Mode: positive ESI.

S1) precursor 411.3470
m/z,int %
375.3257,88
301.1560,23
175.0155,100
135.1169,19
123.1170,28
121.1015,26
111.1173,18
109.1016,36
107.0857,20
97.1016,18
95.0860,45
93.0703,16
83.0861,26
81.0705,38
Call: Ion formula C25H47O4+; adduct and structure open. (p = 0.96). Retention time: 11.2 min.
Annotated peaks: m/z 375.3257 C25H43O2+ (2 H2O lost); m/z 135.1169 C10H15+; m/z 123.1170 C9H15+; m/z 111.1173 C8H15+; m/z 109.1016 C8H13+; m/z 107.0857 C8H11+; m/z 97.1016 C7H13+; m/z 95.0860 C7H11+; m/z 93.0703 C7H9+; m/z 83.0861 C6H11+; m/z 81.0705 C6H9+

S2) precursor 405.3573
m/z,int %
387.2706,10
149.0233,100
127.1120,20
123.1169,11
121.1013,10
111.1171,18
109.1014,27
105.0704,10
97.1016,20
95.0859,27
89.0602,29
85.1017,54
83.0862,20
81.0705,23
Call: Ion formula probably C23H49O5+. Another ion of the same compound would help confirm this. (p = 0.72). Retention time: 11.2 min.
Annotated peaks: m/z 127.1120 C8H15O+; m/z 123.1169 C9H15+; m/z 111.1171 C8H15+; m/z 109.1014 C8H13+; m/z 105.0704 C8H9+; m/z 97.1016 C7H13+; m/z 95.0859 C7H11+; m/z 85.1017 C6H13+; m/z 83.0862 C6H11+; m/z 81.0705 C6H9+

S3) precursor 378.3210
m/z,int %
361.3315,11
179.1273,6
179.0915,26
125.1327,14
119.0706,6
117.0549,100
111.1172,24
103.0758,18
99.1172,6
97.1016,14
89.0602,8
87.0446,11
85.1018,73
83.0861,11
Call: Tentatively methyl 2-[2-(2-tridecoxyethoxy)ethoxy]acetate, CCCCCCCCCCCCCOCCOCCOCC(=O)OC or a related isomer (C20H40O5, [M+NH4]+). (p = 0.50). Retention time: 11.3 min.
Annotated peaks: m/z 179.1273 C8H19O4+; m/z 179.0915 C7H15O5+; m/z 125.1327 C9H17+; m/z 119.0706 C5H11O3+; m/z 117.0549 C5H9O3+; m/z 111.1172 C8H15+; m/z 103.0758 C5H11O2+; m/z 99.1172 C7H15+; m/z 97.1016 C7H13+; m/z 87.0446 C4H7O2+; m/z 85.1018 C6H13+; m/z 83.0861 C6H11+
Candidates for C20H40O5 [M+NH4]+, with the chance of each: methyl 2-[2-(2-tridecoxyethoxy)ethoxy]acetate, CCCCCCCCCCCCCOCCOCCOCC(=O)OC: 50%; none of these: 50%

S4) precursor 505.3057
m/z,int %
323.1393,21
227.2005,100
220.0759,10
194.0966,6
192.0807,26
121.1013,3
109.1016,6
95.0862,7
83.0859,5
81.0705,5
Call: Ranked ion formulas (unconfirmed): C31H41N2O4+ (score 0.81, explains 95%). If right, neutral C31H40N2O4, [M+H]+. Assuming C31H41N2O4+: peaks explained: 323.1393 C19H19N2O3+, 227.2005 C14H27O2+, 220.0759 C15H10NO+, 194.0966 C14H12N+, 192.0807 C14H10N+, 109.1016 C8H13+, 95.0862 C7H11+, 83.0859 C6H11+, 81.0705 C6H9+. Retention time: 11.3 min.

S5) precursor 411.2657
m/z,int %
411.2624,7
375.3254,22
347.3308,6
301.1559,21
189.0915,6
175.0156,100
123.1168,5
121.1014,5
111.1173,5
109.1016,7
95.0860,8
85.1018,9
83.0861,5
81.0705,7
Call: Ranked ion formulas (unconfirmed): C23H40O4P+ (score 0.18, explains 77%). By mass alone: 109.1016 C8H13+, 95.0860 C7H11+, 85.1018 C6H13+, 81.0705 C6H9+. Retention time: 11.3 min.

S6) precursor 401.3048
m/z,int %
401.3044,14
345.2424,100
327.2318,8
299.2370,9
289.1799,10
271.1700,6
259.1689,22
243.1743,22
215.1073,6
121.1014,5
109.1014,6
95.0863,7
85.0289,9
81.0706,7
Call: Likely formula C26H40O3 ([M+H]+, ion C26H41O3+). (p = 0.82). Retention time: 11.3 min.
Annotated peaks: m/z 401.3044 precursor; m/z 345.2424 C22H33O3+ (C4H8 lost); m/z 327.2318 C22H31O2+ (C4H10O lost); m/z 299.2370 C21H31O+; m/z 289.1799 C18H25O3+; m/z 271.1700 C18H23O2+; m/z 259.1689 C17H23O2+; m/z 243.1743 C17H23O+; m/z 215.1073 C14H15O2+; m/z 109.1014 C8H13+; m/z 95.0863 C7H11+; m/z 85.0289 C4H5O2+; m/z 81.0706 C6H9+

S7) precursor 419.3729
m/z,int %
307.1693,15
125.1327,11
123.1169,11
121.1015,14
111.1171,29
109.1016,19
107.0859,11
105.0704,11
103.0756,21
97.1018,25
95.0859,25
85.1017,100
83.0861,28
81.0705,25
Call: Ion formula probably C24H51O5+. (p = 0.65). Retention time: 11.5 min.
Annotated peaks: m/z 125.1327 C9H17+; m/z 123.1169 C9H15+; m/z 111.1171 C8H15+; m/z 109.1016 C8H13+; m/z 107.0859 C8H11+; m/z 105.0704 C8H9+; m/z 103.0756 C5H11O2+; m/z 97.1018 C7H13+; m/z 95.0859 C7H11+; m/z 85.1017 C6H13+; m/z 83.0861 C6H11+; m/z 81.0705 C6H9+

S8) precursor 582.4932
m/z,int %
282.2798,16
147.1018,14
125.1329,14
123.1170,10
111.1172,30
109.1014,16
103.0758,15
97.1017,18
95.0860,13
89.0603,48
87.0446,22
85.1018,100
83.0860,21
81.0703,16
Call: Tentatively CCCCCCCCCCCCCCCCOCC(C)OCCOCCOCCOCCOCCOCCO or a related isomer (C31H64O8, [M+NH4]+). Class: Organooxygen compounds. (p = 0.50). Retention time: 11.5 min.
Annotated peaks: m/z 282.2798 C18H36NO+; m/z 147.1018 C7H15O3+; m/z 125.1329 C9H17+; m/z 123.1170 C9H15+; m/z 111.1172 C8H15+; m/z 109.1014 C8H13+; m/z 103.0758 C5H11O2+; m/z 97.1017 C7H13+; m/z 95.0860 C7H11+; m/z 87.0446 C4H7O2+; m/z 85.1018 C6H13+; m/z 83.0860 C6H11+; m/z 81.0703 C6H9+

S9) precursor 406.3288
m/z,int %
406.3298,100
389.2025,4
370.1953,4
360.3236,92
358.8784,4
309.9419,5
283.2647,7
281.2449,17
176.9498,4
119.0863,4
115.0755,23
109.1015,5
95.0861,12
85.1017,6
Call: Ion formula probably C23H45NNaO3+. (p = 0.64). Retention time: 11.5 min.
Annotated peaks: m/z 406.3298 precursor; m/z 360.3236 C22H43NNaO+ (CH2O2 lost); m/z 283.2647 C18H35O2+; m/z 281.2449 C16H34NaO2+; m/z 119.0863 C9H11+; m/z 115.0755 C6H11O2+; m/z 109.1015 C8H13+; m/z 95.0861 C7H11+; m/z 85.1017 C6H13+

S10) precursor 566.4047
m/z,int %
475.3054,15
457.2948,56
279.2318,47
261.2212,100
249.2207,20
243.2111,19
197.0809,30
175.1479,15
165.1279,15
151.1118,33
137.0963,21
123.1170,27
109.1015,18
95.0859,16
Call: Ranked ion formulas (unconfirmed): C32H56NO7+ (score 0.62, explains 75%). Assuming C32H56NO7+: fragment formulas: 279.2318 C18H31O2+, 261.2212 C18H29O+, 243.2111 C18H27+, 197.0809 C10H13O4+, 175.1479 C13H19+, 165.1279 C11H17O+, 151.1118 C10H15O+, 137.0963 C9H13O+, 123.1170 C9H15+, 109.1015 C8H13+, 95.0859 C7H11+. Retention time: 11.8 min.

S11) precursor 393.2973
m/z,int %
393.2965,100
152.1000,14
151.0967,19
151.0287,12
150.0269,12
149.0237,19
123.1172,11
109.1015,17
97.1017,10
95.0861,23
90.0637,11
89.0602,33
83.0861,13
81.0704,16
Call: Likely formula C22H42O4 ([M+Na]+, ion C22H42NaO4+). (p = 0.83). Retention time: 11.9 min.
Annotated peaks: m/z 393.2965 precursor; m/z 151.0967 C6H15O4+; m/z 123.1172 C9H15+; m/z 109.1015 C8H13+; m/z 97.1017 C7H13+; m/z 95.0861 C7H11+; m/z 83.0861 C6H11+; m/z 81.0704 C6H9+

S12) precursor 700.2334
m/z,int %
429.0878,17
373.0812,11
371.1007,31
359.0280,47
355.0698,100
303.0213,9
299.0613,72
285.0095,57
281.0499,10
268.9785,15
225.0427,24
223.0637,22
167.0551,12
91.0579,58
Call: Reads as siloxane background ion. (p = 0.95). Retention time: 12.5 min.

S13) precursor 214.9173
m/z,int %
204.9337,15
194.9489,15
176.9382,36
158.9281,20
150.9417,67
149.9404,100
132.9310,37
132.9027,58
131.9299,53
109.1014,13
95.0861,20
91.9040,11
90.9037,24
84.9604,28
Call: Reads as inorganic or metal-containing ion. (p = 0.80). Retention time: 13.1 min.

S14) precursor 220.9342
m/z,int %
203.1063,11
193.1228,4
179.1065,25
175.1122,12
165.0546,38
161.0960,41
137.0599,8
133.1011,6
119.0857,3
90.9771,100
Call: No annotation. Retention time: 13.3 min.

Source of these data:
Source given for the study: environmental samples
Acquired on: Q Exactive
This injection: setting: coastal seawater pier; treatment: xenobiotic mix spike; time: 20 h; dose: 1 ng; storage ph: 2; material: seawater extracted on PPL resin
Study: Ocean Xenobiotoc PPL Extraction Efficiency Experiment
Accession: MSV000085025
